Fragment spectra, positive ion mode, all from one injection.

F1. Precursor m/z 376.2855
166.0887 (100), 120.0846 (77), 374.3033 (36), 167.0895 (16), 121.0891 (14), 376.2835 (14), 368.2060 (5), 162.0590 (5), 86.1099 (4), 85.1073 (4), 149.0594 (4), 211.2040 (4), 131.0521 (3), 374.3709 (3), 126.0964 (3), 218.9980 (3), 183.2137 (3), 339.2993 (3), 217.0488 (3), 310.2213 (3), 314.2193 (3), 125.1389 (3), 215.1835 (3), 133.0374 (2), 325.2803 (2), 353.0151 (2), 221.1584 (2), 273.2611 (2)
The ion is C23H38NO3+. This scan alone may not settle the call. Much of the strong signal is not assigned to this ion. Observed at 6.8 min.

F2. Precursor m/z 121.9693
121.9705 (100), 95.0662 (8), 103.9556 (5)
Reads as inorganic or metal-containing ion. This scan alone may not settle the call. Estimated probability 0.57. Observed at 9.9 min.

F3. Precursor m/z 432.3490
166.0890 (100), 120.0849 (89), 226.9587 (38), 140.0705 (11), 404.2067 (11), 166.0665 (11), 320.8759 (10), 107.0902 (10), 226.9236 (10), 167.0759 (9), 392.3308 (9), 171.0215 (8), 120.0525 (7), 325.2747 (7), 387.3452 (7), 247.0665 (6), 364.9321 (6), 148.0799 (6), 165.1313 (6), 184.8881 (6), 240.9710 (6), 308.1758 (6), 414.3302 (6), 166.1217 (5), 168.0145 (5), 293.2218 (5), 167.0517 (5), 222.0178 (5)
Tentative composition C27H46NO3+. Much of the strong signal is not assigned to this ion. Observed at 7.9 min.

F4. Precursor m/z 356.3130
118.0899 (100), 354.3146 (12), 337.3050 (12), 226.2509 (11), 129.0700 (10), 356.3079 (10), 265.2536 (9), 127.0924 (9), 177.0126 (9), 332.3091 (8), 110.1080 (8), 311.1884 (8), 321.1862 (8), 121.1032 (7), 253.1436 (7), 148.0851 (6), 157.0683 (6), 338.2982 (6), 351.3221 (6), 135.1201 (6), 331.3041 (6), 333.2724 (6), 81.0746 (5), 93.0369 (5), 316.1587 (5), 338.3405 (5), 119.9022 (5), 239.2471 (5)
The ion is C21H42NO3+. This scan alone may not settle the call. Much of the strong signal is not assigned to this ion. Observed at 7.3 min.

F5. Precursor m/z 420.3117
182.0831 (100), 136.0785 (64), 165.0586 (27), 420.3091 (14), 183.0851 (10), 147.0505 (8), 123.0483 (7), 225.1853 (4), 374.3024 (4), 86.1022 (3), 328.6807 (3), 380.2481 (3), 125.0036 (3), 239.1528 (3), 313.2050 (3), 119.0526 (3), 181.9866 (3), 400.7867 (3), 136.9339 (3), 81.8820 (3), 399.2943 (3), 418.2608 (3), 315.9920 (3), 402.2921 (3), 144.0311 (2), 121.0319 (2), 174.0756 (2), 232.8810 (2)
The ion is C25H42NO4+. This scan alone may not settle the call. Much of the strong signal is not assigned to this ion. Observed at 6.7 min.

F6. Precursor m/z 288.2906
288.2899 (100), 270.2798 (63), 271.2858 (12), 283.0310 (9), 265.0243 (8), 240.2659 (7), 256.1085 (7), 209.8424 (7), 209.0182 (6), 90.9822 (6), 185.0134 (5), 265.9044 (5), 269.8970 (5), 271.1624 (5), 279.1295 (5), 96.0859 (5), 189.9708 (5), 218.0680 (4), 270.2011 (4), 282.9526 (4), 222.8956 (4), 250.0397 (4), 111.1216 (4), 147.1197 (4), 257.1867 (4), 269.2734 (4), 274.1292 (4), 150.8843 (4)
C17H38NO2+; most likely C17H37NO2 as [M+H]+. No structure assigned. Estimated probability 0.74. Observed at 5.2 min.
Assigned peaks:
m/z 270.2798 C17H36NO+
m/z 288.2899 C17H38NO2+ (precursor)

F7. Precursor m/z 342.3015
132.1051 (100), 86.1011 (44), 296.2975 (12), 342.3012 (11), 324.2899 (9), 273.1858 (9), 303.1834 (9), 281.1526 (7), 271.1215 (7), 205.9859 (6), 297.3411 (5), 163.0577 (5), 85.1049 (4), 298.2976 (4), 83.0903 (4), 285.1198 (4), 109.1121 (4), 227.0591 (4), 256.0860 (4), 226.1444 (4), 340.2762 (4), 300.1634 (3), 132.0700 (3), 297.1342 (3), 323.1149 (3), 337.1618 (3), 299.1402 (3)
The ion is C20H40NO3+. Much of the strong signal is not assigned to this ion. Observed at 6.8 min.

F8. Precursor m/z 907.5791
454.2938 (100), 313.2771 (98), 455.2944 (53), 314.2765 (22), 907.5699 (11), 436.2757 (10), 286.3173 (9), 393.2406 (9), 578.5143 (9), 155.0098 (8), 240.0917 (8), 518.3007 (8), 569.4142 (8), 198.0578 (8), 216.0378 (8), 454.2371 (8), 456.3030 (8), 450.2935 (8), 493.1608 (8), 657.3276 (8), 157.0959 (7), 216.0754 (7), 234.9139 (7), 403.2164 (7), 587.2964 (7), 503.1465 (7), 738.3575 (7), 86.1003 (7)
Tentative composition C42H89N2O14P2+. Estimated probability 0.79. Observed at 5.9 min.
Assigned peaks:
m/z 157.0959 C7H13N2O2+
m/z 240.0917 C8H20NO3P2+
m/z 518.3007 C22H50NO8P2+
m/z 578.5143 C36H68NO4+
m/z 907.5699 C42H89N2O14P2+ (precursor)

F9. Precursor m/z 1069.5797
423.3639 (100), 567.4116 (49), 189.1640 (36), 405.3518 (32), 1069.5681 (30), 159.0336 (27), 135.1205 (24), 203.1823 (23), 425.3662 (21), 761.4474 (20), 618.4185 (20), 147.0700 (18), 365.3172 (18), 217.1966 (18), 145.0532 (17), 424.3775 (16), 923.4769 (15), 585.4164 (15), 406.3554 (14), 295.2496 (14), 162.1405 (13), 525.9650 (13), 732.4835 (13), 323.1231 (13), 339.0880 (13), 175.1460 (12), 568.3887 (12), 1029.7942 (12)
Tentative composition C51H89O23+. This scan alone may not settle the call. Observed at 4.9 min.

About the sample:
Sample origin: Homo sapiens
Mass spectrometer: impact
Preparation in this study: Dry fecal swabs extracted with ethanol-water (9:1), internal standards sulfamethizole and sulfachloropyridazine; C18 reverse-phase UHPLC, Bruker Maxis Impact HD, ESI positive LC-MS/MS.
Material: feces
Method: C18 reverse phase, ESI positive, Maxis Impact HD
Time: day 18
Clinical group: healthy
Extract: ethanol-water (9:1)
Title: Malawi Legume Study
MassIVE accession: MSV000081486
